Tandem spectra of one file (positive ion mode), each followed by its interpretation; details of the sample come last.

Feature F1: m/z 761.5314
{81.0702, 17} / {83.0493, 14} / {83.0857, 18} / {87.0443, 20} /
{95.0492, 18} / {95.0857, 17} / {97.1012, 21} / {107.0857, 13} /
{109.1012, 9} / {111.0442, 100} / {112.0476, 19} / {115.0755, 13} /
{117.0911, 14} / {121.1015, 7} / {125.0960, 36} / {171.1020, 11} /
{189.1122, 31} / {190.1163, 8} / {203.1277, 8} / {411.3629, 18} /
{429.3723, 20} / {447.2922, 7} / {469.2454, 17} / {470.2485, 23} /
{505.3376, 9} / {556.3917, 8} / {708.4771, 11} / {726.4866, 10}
Low-mass fragments fit 171.1020 C9H15O3+, 117.0911 C6H13O2+, 115.0755 C6H11O2+, 111.0442 C6H7O2+, 109.1012 C8H13+, 107.0857 C8H11+, 97.1012 C7H13+, 95.0857 C7H11+, 95.0492 C6H7O+, 87.0443 C4H7O2+, 83.0857 C6H11+, 83.0493 C5H7O+, 81.0702 C6H9+. tR 465 s.

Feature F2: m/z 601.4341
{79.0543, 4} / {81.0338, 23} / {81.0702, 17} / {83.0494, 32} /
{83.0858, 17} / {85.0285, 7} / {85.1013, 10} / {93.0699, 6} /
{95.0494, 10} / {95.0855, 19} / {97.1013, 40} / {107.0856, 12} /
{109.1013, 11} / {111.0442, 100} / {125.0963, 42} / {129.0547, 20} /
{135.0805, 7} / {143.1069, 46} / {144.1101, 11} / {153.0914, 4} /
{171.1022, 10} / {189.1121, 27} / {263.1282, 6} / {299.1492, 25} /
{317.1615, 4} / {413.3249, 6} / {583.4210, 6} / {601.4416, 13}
Ranked ion formulas (unconfirmed): C34H57N4O5+, score 0.14; C32H62N2O6P+, score 0.09. Low-mass fragments fit 171.1022 C9H15O3+, 143.1069 C8H15O2+, 129.0547 C6H9O3+, 111.0442 C6H7O2+, 109.1013 C8H13+, 107.0856 C8H11+, 97.1013 C7H13+, 95.0855 C7H11+, 95.0494 C6H7O+, 93.0699 C7H9+, 85.1013 C6H13+, 85.0285 C4H5O2+, 83.0858 C6H11+, 83.0494 C5H7O+, 81.0702 C6H9+, 81.0338 C5H5O+. tR 473 s.

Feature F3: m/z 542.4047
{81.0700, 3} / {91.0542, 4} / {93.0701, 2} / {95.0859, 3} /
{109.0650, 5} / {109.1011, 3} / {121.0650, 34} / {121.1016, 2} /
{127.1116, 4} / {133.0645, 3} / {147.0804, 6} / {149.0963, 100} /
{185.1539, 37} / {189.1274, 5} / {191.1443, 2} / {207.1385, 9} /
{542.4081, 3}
Ranked ion formulas (unconfirmed): C30H56NO7+, score 0.61. Under C30H56NO7+: assigned ions: 207.1385 C13H19O2+, 189.1274 C13H17O+, 185.1539 C11H21O2+, 147.0804 C10H11O+, 127.1116 C8H15O+, 121.0650 C8H9O+, 109.0650 C7H9O+. tR 485 s.

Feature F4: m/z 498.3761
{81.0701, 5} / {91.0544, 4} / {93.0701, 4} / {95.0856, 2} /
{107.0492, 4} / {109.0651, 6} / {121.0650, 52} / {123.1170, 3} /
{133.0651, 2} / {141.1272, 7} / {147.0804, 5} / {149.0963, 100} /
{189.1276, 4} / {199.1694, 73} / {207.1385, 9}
Low-mass fragments fit 141.1272 C9H17O+, 121.0650 C8H9O+, 109.0651 C7H9O+, 81.0701 C6H9+. tR 487 s.

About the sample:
Study organism: Homo sapiens
Acquired on: Q Exactive
Preparation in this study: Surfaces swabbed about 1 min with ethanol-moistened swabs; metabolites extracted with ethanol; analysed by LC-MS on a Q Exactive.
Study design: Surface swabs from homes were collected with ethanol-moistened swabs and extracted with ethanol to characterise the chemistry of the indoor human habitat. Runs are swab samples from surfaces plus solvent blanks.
Material: surface swab
Extract: ethanol
Setting: house
Project: Homechem LCMS data
Keywords: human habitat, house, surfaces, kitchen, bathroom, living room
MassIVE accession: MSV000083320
